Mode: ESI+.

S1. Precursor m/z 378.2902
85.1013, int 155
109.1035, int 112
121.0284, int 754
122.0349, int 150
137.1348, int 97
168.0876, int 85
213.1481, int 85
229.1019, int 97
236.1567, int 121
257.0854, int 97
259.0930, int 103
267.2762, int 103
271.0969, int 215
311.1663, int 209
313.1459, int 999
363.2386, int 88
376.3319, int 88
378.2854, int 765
Small ions: 122.0349 C5H4N3O+, 85.1013 C6H13+. Retention 617 s.

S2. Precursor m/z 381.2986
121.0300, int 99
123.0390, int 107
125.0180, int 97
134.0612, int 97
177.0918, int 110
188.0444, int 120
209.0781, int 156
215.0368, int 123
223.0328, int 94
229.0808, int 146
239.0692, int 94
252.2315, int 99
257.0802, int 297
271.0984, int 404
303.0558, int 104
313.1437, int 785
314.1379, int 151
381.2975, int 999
Ion formula C21H42NaO4+; adduct and structure open. This ion alone may not settle the call. Some main peaks are unassigned, so the spectrum may be mixed. Retention 618 s.

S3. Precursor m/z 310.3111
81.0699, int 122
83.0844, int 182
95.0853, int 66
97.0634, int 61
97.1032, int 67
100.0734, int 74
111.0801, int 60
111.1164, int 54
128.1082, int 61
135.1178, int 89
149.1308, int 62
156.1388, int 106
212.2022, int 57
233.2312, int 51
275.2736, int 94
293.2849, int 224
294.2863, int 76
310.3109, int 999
Likely the lipid FA 20:1 amide (C20H39NO, [M+H]+). Retention 618 s.

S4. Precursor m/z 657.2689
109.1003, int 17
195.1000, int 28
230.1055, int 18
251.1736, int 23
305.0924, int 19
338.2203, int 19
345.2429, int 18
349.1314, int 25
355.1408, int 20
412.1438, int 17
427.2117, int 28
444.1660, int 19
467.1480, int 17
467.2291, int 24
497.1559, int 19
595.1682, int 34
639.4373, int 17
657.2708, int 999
Likely formula C37H38N4O6 ([M+Na]+, ion C37H38N4NaO6+). Likely class: Tetrapyrroles and derivatives. This ion alone may not settle the call. Retention 620 s.
Peak assignments: 657.2708: C37H38N4NaO6+ precursor; 412.1438: C28H18N3O+; 349.1314: C22H18N2NaO+; 338.2203: C19H29N3NaO+; 251.1736: C12H24N2NaO2+; 230.1055: C13H14N2O2+•; 109.1003: C8H13+

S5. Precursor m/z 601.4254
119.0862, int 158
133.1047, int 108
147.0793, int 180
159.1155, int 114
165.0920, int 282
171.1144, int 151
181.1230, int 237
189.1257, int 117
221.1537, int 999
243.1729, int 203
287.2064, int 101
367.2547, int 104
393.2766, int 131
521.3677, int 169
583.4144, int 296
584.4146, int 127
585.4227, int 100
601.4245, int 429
Ion formula C40H57O4+; adduct and structure open. Retention 621 s.

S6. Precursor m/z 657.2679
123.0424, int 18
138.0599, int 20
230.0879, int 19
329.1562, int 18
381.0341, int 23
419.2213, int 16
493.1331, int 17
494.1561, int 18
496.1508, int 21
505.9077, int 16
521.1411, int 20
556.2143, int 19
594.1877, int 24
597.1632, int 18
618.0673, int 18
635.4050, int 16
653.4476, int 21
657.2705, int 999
Likely formula C37H38N4O6 ([M+Na]+, ion C37H38N4NaO6+). Likely class: Tetrapyrroles and derivatives. This ion alone may not settle the call. Retention 621 s.
Peak assignments: 657.2705: C37H38N4NaO6+ precursor; 521.1411: C27H22N4NaO6+ (loss of C10H16); 494.1561: C28H25NNaO6+ (loss of C9H13N3)

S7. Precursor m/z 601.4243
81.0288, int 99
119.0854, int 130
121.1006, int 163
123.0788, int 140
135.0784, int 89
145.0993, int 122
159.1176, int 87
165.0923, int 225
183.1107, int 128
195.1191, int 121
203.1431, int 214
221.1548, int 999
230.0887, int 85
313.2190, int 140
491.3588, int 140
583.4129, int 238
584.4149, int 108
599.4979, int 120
Ion formula C40H57O4+; adduct and structure open. A better scan would help confirm this. Retention 622 s.

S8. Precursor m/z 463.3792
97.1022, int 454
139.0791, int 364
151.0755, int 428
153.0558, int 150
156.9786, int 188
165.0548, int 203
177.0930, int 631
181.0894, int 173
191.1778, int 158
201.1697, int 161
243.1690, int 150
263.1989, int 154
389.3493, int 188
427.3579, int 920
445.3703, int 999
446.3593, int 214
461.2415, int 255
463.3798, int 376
Tentative composition C29H51O4+. Some main peaks are unassigned, so the spectrum may be mixed. Retention 624 s.

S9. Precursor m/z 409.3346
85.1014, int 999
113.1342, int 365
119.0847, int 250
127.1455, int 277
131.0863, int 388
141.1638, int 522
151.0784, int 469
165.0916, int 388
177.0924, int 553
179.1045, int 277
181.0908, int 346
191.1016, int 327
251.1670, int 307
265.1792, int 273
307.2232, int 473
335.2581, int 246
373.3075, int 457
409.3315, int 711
Small ions: 165.0916 C10H13O2+, 141.1638 C10H21+, 85.1014 C6H13+. Retention 625 s.

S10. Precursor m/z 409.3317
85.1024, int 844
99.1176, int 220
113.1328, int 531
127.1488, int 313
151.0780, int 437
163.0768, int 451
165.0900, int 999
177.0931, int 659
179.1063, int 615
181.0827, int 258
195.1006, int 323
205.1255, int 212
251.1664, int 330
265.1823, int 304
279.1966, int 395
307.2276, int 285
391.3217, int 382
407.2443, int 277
Tentative composition C25H45O4+. Retention 627 s.

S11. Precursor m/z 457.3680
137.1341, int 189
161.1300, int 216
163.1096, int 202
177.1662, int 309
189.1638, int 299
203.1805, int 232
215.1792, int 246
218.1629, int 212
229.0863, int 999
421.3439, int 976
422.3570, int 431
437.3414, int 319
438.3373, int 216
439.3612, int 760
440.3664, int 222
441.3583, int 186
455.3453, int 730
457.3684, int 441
Ion formula C30H49O3+; adduct and structure open. Retention 628 s.

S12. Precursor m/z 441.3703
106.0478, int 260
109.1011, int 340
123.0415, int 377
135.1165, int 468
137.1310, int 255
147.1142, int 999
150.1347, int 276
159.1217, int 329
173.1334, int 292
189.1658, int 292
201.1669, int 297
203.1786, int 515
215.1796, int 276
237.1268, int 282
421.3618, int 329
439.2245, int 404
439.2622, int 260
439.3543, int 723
Small ions: 135.1165 C10H15+, 109.1011 C8H13+. Retention 628 s.

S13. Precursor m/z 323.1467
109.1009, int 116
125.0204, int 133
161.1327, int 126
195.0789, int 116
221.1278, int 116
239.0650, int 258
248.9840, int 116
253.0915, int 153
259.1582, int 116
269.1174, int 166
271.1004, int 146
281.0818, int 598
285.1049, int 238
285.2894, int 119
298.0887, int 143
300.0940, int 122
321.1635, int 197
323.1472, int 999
Small ions: 161.1327 C12H17+, 109.1009 C8H13+. Retention 631 s.

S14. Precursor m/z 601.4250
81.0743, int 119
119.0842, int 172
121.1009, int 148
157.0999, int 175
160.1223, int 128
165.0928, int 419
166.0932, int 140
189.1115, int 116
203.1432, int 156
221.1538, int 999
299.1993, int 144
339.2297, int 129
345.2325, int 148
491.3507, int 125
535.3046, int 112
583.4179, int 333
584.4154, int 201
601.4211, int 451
Ion formula C40H57O4+; adduct and structure open. Retention 632 s.

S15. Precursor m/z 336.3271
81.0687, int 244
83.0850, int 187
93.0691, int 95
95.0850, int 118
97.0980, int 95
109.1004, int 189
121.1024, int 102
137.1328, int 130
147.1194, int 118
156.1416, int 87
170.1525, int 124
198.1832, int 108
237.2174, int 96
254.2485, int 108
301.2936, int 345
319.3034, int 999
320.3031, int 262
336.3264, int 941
Tentative composition C22H42NO+. Retention 634 s.

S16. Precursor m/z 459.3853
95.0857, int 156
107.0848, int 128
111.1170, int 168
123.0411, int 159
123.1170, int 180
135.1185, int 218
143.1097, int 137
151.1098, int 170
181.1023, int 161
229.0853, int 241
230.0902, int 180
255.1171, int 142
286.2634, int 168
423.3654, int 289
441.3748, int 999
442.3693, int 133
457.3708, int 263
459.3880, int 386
Ion formula C30H51O3+; adduct and structure open. A better scan would help confirm this. Retention 634 s.

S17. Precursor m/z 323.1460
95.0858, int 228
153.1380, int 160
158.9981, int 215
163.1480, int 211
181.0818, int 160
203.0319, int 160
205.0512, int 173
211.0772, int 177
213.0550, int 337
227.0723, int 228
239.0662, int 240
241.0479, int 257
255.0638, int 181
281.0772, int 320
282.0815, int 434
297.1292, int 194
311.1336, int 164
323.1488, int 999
Small ions: 163.1480 C12H19+, 153.1380 C9H17N2+, 95.0858 C7H11+. Retention 635 s.

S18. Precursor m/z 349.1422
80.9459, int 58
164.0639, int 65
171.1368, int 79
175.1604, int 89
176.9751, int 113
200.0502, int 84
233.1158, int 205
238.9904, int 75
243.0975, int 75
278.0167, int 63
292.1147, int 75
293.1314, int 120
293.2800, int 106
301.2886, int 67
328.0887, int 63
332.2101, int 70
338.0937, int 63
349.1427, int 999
Ion formula C20H22NaO4+; adduct and structure open. This ion alone may not settle the call. Retention 635 s.

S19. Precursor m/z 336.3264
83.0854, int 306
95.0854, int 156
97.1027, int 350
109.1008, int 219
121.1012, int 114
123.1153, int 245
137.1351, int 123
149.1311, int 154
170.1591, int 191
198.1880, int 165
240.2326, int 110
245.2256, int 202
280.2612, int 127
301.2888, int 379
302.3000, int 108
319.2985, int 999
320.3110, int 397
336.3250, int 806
Likely the lipid FA 22:2 amide (C22H41NO, [M+H]+). Retention 635 s.
Peak assignments: 336.3250: C22H42NO+ precursor; 319.2985: C22H39O+ (loss of NH3); 301.2888: C22H37+ (loss of H2O + NH3); 240.2326: C15H30NO+ (loss of C7H12); 121.1012: C9H13+; 109.1008: C8H13+; 95.0854: C7H11+; 83.0854: C6H11+

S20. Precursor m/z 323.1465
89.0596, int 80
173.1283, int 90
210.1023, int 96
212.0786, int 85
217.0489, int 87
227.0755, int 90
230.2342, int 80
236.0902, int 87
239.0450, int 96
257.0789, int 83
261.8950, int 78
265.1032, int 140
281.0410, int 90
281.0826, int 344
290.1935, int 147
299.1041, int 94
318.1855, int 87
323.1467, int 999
Tentative composition C15H24NaO6+. Retention 638 s.

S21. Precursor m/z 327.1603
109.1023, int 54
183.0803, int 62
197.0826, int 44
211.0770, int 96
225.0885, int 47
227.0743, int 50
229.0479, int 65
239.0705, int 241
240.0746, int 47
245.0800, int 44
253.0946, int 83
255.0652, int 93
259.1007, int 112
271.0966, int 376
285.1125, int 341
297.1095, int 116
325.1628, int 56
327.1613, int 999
Precursor loses C3H6 to 285.1125, C4H8 to 271.0966. Formula candidates: C20H23O4+ (score 0.26, explains 52%). Retention 643 s.

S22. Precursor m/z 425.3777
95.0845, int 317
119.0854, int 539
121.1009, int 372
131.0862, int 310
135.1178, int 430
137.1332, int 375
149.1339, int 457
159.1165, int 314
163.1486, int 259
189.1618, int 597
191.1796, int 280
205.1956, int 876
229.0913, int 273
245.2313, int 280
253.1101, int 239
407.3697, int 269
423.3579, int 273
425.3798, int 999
Ion formula C30H49O+; adduct and structure open. Retention 644 s.

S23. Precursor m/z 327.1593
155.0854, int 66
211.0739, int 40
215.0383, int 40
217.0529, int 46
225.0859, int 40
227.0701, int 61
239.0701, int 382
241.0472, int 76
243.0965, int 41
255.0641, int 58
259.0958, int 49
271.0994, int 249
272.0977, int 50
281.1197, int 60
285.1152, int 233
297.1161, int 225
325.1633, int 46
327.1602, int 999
Ion formula C20H23O4+; adduct and structure open. A better scan would help confirm this. Retention 644 s.

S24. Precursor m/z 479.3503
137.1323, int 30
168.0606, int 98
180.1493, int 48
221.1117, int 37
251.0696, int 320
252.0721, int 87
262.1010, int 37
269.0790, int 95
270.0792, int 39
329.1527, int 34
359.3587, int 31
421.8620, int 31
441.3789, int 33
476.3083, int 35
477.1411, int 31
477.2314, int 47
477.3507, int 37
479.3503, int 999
Tentative composition C30H48NaO3+. Retention 646 s.

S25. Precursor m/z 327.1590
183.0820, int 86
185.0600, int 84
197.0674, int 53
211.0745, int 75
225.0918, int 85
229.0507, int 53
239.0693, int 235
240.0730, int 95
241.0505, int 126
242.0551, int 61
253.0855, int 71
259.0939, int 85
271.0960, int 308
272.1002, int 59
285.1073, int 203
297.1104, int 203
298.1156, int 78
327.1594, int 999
Ion formula C20H23O4+; adduct and structure open. A better scan would help confirm this. Retention 646 s.

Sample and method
Organism or sample type: Citrus sinensis
Acquired on: maXis 4G
Preparation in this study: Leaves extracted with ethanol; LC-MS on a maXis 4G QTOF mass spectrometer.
Material: leaf
Extract: ethanol
Method: maXis 4G LC-MS
Project: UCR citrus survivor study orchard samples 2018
